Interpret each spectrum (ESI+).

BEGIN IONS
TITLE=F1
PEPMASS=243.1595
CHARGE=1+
81.0702 17 C6H9+
105.0701 13 C8H9+
119.0857 12 C9H11+
147.1170 79 C11H15+ loss of C2H8O4
165.1277 33 C11H17O+ loss of C2H6O3
175.1120 18 C12H15O+ loss of CH8O3
193.1225 14 C12H17O2+ loss of CH6O2
211.1331 19 C12H19O3+ loss of CH4O
229.1438 100 C12H21O4+ loss of CH2
230.1471 14
END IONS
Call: A weak lead: FA 12:2;O2 methyl ester, C13H22O4, [M+H]+. Confidence 0.54. RT = 4.3 min

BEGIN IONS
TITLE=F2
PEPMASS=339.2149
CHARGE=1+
72.0811 2
81.0702 3 C6H9+
93.0699 2 C7H9+
95.0857 3 C7H11+
109.1013 3 C8H13+
111.0808 4 C7H11O+
123.1169 2 C9H15+
321.2432 2
322.2745 2
339.2147 100 C17H32NaO5+ precursor
END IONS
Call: Ion formula probably C17H32NaO5+. A better scan would help confirm this. Confidence 0.74. RT = 4.3 min

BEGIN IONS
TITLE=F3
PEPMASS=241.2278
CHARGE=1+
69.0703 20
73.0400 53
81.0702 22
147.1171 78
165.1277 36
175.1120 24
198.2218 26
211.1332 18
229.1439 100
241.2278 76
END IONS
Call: Ion formula probably C14H29N2O+. A better scan would help confirm this. Much of the strong signal is not assigned to this ion. RT = 4.2 min

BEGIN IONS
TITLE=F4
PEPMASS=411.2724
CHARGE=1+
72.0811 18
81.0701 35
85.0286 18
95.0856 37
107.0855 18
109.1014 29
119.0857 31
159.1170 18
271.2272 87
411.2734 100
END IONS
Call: Small ions: 159.1170 C12H15+, 119.0857 C9H11+, 109.1014 C8H13+, 107.0855 C8H11+, 95.0856 C7H11+, 85.0286 C4H5O2+, 81.0701 C6H9+, 72.0811 C4H10N+. RT = 4.3 min

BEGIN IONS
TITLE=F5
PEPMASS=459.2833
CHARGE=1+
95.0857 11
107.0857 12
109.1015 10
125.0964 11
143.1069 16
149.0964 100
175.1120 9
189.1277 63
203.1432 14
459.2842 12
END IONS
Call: Small ions: 149.0964 C10H13O+, 143.1069 C8H15O2+, 125.0964 C8H13O+, 109.1015 C8H13+, 107.0857 C8H11+, 95.0857 C7H11+. RT = 4.2 min

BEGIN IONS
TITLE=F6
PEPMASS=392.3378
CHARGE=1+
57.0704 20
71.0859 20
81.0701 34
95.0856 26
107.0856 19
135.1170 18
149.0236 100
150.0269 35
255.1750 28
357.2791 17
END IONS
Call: Small ions: 135.1170 C10H15+, 107.0856 C8H11+, 95.0856 C7H11+, 81.0701 C6H9+, 71.0859 C5H11+, 57.0704 C4H9+. RT = 4.2 min

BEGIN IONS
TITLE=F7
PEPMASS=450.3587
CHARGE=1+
81.0701 19 C6H9+
93.0701 20 C7H9+
95.0858 27 C7H11+
107.0856 19 C8H11+
109.1014 19 C8H13+
119.0857 19 C9H11+
121.1014 20
397.3109 100 C27H41O2+ loss of 2 H2O + NH3
398.3145 30
415.3202 25 C27H43O3+ loss of H2O + NH3
END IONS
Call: Ion C27H48NO4+, likely [M+NH4]+ of C27H44O4; structure open. Confidence 0.85. RT = 4.2 min.
Chance of each structure for C27H44O4 [M+NH4]+: 3beta,7alpha-Dihydroxy-5-cholestenoate, CC(CCCC(C)C1CCC2C3C(O)C=C4CC(O)CCC4(C)C3CCC12C)C(=O)O (17%) | CC(CCCC(C)C1CCC2C3=CCC4CC(O)CCC4(C)C3CC(O)C21C)C(=O)O (in silico) (3%) | none of these (80%)

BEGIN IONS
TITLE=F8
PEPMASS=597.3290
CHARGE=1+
86.0966 24 C5H12N+
116.0708 17 C5H10NO2+
146.0603 82 C9H8NO+
162.0552 50 C9H8NO2+
190.0501 19 C10H8NO3+
208.0607 40 C10H10NO4+
210.0916 74 C14H12NO+
238.0866 100 C15H12NO2+
256.0973 17 C15H14NO3+
323.1758 15 C20H23N2O2+
END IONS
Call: Ion formula probably C32H45N4O7+. Another ion of the same compound would help confirm this. Confidence 0.75. RT = 4.2 min

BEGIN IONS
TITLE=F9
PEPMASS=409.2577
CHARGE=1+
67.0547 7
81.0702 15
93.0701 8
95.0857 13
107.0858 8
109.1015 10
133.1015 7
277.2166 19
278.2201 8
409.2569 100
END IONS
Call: Small ions: 133.1015 C10H13+, 109.1015 C8H13+, 107.0858 C8H11+, 95.0857 C7H11+, 93.0701 C7H9+, 81.0702 C6H9+, 67.0547 C5H7+. RT = 4.2 min

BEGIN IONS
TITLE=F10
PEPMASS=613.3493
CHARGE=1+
146.0606 8 C9H8NO+
162.0553 96 C9H8NO2+
163.0585 8
190.0501 42 C10H8NO3+
202.0841 14
208.0607 100 C10H10NO4+
209.0642 8
313.1528 16 C15H23NO6+•
325.1524 4
353.2484 4 C24H33O2+
END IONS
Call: Ion formula probably C34H49N2O8+. Another ion of the same compound would help confirm this. Confidence 0.53. RT = 4.3 min

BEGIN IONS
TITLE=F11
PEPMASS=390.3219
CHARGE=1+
67.0547 19 C5H7+
81.0701 26 C6H9+
93.0701 26 C7H9+
95.0857 18 C7H11+
107.0857 28 C8H11+
121.1014 26
135.1170 32 C10H15+
149.0236 100
149.1328 22 C11H17+
355.2633 21
END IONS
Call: Ion formula probably C21H44NO5+. Confidence 0.53. RT = 4.3 min.
Chance of each structure for C21H40O5 [M+NH4]+: methyl 13-hydroxy-9,10-dimethoxyoctadec-11-enoate, CCCCCC(O)C=CC(OC)C(CCCCCCCC(=O)OC)OC (20%) | none of these (80%)

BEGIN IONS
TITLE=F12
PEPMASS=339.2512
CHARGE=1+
69.0703 19 C5H9+
81.0702 36 C6H9+
95.0857 35 C7H11+
107.0858 18 C8H11+
109.1013 19 C8H13+
111.0806 27 C7H11O+
123.1171 19 C9H15+
125.0601 20 C7H9O2+
137.1327 23 C10H17+
339.2503 100 C18H36NaO4+ precursor
END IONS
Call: Likely 9,10-Dihydroxystearic acid, CCCCCCCCC(O)C(O)CCCCCCCC(=O)O or a close isomer (C18H36O4, [M+Na]+). Another ion of the same compound would help confirm this. Confidence 0.75. RT = 4.3 min

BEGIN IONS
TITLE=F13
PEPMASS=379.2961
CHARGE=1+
70.0655 35 C4H8N+
72.0812 63 C4H10N+
93.0700 22 C7H9+
119.0857 21 C9H11+
185.0964 37 C13H13O+
227.1799 23
255.1747 100
326.2482 26 C22H32NO+ loss of 2 H2O + NH3
343.2748 19 C22H35N2O+ loss of 2 H2O
361.2853 51 C22H37N2O2+ loss of H2O
END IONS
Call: Ion C22H39N2O3+, likely [M+H]+ of C22H38N2O3; structure open. Confidence 0.88. RT = 4.3 min

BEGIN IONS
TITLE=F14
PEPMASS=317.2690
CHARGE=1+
69.0703 85 C5H9+
81.0702 62 C6H9+
83.0858 93 C6H11+
95.0856 54 C7H11+
97.1013 100 C7H13+
109.1014 44 C8H13+
111.1170 43 C8H15+
121.1014 34
245.2267 49 C18H29+ loss of H8O4
263.2373 52 C18H31O+ loss of 3 H2O
END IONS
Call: Likely 9,10-Dihydroxystearic acid, CCCCCCCCC(O)C(O)CCCCCCCC(=O)O or a close isomer (C18H36O4, [M+H]+). Confidence 0.84. RT = 4.3 min

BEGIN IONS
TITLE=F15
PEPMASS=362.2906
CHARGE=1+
67.0547 64 C5H7+
81.0701 66 C6H9+
109.1013 79 C8H13+
125.0963 69 C8H13O+
149.1328 75 C11H17+
155.1069 98 C9H15O2+
173.1175 86 C9H17O3+
187.1331 86 C10H19O3+
195.1382 100 C12H19O2+
277.2166 88 C18H29O2+ loss of CH11NO3
END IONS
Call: Ion C19H40NO5+, likely [M+NH4]+ of C19H36O5; structure open. Likely class: Fatty Acyls. Confidence 0.99. RT = 4.3 min

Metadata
Organism: Mus musculus
Acquired on: Q Exactive
Sample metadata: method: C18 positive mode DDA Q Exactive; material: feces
Data set: Maternal Infant Mouse Antibiotics
